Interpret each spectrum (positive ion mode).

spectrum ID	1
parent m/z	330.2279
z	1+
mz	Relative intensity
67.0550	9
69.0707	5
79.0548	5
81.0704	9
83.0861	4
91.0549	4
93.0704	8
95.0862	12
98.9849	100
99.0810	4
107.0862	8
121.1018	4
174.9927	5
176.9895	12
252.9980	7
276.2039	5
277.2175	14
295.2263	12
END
Fragment formulas: 95.0862 C7H11+, 93.0704 C7H9+, 81.0704 C6H9+, 67.0550 C5H7+. Tentative composition C17H32NO5+. Much of the strong signal is not assigned to this ion. It comes off at 884 s.

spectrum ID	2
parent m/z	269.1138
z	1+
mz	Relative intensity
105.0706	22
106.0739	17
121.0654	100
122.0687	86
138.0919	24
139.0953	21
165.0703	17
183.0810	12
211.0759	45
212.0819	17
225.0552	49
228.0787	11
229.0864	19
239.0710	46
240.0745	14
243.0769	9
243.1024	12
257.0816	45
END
Fragment formulas: 138.0919 C8H12NO+, 121.0654 C8H9O+, 105.0706 C8H9+. Likely formula C12H16N2O5 ([M+H]+, ion C12H17N2O5+). Much of the strong signal is not assigned to this ion. It comes off at 890 s.

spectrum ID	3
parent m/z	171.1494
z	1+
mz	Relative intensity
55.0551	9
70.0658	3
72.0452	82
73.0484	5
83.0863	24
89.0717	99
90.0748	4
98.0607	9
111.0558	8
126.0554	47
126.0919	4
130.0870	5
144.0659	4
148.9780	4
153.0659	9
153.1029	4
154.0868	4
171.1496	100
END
Peaks explained: 89.0717 C3H9N2O+, 83.0863 C6H11+, 72.0452 C3H6NO+. Tentatively 3-Cyclohexyl-1,1-dimethylurea, CN(C)C(=O)NC1CCCCC1 or a related isomer (C9H18N2O, [M+H]+). It comes off at 903 s.
Candidates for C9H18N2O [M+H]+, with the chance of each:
0.25 3-Cyclohexyl-1,1-dimethylurea, CN(C)C(=O)NC1CCCCC1
0.75 none of these

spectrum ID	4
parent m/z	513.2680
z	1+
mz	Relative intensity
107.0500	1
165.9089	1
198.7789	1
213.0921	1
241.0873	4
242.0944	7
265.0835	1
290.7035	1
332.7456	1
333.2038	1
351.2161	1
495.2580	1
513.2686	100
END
Precursor loses H2O to 495.2580, C6H10O5 to 351.2161. Low-mass fragments fit 107.0500 C7H7O+. It comes off at 909 s.

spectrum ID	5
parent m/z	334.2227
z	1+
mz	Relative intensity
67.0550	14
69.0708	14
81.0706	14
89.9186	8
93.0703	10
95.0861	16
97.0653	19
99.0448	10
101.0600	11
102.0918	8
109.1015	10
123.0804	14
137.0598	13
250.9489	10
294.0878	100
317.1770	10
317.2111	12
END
Tentative composition C16H32NO6+. The call may need more than this one scan. It comes off at 911 s.

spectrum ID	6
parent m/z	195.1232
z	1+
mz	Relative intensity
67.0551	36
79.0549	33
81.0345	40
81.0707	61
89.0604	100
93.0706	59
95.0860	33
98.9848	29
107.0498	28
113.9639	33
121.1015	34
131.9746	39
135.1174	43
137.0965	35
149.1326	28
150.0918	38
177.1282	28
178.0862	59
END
Peaks explained: 93.0706 C7H9+, 89.0604 C4H9O2+, 81.0707 C6H9+. Tentative composition C8H19O5+. It comes off at 921 s.

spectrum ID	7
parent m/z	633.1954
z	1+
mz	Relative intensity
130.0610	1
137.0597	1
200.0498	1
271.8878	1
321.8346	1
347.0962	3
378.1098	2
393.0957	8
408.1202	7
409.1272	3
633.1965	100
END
Peaks explained: 409.1272 C21H22NaO7+, 393.0957 C20H18NaO7+, 347.0962 C12H20NaO10+. Tentative composition C32H34NaO12+. It comes off at 927 s.

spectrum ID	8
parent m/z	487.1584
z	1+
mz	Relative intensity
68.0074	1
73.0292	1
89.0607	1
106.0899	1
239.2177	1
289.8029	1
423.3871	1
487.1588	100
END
The ion is C20H32KO11+. This ion alone may not settle the call. It comes off at 930 s.

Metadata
Organism: Cyrtopodium glutiniferum
Mass spectrometer: Q Exactive Plus
Preparation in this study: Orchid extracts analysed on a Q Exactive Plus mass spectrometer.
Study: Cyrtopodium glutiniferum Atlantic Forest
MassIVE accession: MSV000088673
